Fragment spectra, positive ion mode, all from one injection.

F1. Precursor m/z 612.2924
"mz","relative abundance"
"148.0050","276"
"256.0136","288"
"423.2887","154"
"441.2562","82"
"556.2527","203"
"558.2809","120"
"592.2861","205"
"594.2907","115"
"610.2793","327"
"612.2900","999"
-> Best ion formula, uncertain: C29H51KNO8S+. This ion alone may not settle the call. Confidence 0.74. It comes off at 4.1 min.
Peaks:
  612.2900 = C29H51KNO8S+ (precursor)
  148.0050 = C4H6NO3S+

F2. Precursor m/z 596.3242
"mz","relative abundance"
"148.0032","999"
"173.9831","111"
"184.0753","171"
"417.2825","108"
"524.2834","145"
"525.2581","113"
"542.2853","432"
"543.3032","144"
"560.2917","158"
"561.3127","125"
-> [M+Na]+ of C29H51NO8S; a weak lead is CC(CCC(O)C(C)C(=O)NCCS(=O)(=O)O)C1CCC2C3C(O)CC4CC(O)CCC4(C)C3CC(O)C12C or something close to it. A better scan would help confirm this. Confidence 0.55. It comes off at 4.1 min.
Candidates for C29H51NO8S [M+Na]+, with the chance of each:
  CC(CCC(O)C(C)C(=O)NCCS(=O)(=O)O)C1CCC2C3C(O)CC4CC(O)CCC4(C)C3CC(O)C12C, p=0.14
  none of these, p=0.86

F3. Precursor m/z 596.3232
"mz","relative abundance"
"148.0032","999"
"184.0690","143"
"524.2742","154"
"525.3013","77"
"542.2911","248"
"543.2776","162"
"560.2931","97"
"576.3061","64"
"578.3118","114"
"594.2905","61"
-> Ion C29H51NNaO8S+, likely [M+Na]+ of C29H51NO8S; structure open. Likely class: Steroids and steroid derivatives. Confidence 0.73. It comes off at 4.1 min.
Candidates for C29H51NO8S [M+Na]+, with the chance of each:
  CC(CCC(O)C(C)C(=O)NCCS(=O)(=O)O)C1CCC2C3C(O)CC4CC(O)CCC4(C)C3CC(O)C12C, p=0.10
  none of these, p=0.90
Peaks:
  578.3118 = C29H49NNaO7S+

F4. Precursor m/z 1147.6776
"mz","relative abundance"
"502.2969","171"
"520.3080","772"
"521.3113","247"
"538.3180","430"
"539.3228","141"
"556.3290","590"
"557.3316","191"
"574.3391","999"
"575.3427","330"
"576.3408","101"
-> Composition C58H103N2O16S2+; not identified further. Some main peaks are unassigned, so the spectrum may be mixed. It comes off at 4.4 min.

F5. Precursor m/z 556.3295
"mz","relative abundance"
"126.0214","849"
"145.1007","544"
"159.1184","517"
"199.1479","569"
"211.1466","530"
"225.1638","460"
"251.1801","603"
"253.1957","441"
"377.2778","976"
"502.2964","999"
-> Best ion formula, uncertain: C29H50NO7S+. A better scan would help confirm this. Confidence 0.70. It comes off at 4.2 min.
Peaks:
  502.2964 = C29H44NO4S+
  225.1638 = C17H21+
  211.1466 = C16H19+
  199.1479 = C15H19+
  159.1184 = C9H19S+
  145.1007 = C11H13+
  126.0214 = C2H8NO3S+

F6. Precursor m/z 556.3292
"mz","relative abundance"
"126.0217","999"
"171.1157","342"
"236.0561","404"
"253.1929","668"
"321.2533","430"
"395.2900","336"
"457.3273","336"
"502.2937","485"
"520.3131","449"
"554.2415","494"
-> [M+H-H2O]+ of C29H51NO8S; probably CC(CCC(O)C(C)C(=O)NCCS(=O)(=O)O)C1CCC2C3C(O)CC4CC(O)CCC4(C)C3CC(O)C12C or a near isomer. Likely class: Steroids and steroid derivatives. Confidence 0.90. It comes off at 4.4 min.
Candidates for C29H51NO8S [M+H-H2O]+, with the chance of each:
  CC(CCC(O)C(C)C(=O)NCCS(=O)(=O)O)C1CCC2C3C(O)CC4CC(O)CCC4(C)C3CC(O)C12C, p=0.21
  none of these, p=0.79
Peaks:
  457.3273 = C29H45O4+
  395.2900 = C27H39O2+
  253.1929 = C19H25+
  171.1157 = C13H15+
  126.0217 = C2H8NO3S+

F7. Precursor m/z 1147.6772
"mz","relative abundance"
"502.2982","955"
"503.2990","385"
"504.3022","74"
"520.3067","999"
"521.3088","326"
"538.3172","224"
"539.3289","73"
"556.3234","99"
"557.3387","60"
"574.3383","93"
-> Best ion formula, uncertain: C58H103N2O16S2+. A better scan would help confirm this. Some main peaks are unassigned, so the spectrum may be mixed. It comes off at 4.2 min.

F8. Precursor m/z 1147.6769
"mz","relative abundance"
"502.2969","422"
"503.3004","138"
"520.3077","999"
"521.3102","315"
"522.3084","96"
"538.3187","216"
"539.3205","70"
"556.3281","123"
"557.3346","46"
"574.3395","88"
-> Best ion formula, uncertain: C58H103N2O16S2+. A better scan would help confirm this. Some main peaks are unassigned, so the spectrum may be mixed. It comes off at 4.1 min.

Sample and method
Source given for the study: animalia
Instrument: maXis
Preparation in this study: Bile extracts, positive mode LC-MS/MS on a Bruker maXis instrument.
Method: positive mode LC-MS/MS, maXis
Material: bile
Project: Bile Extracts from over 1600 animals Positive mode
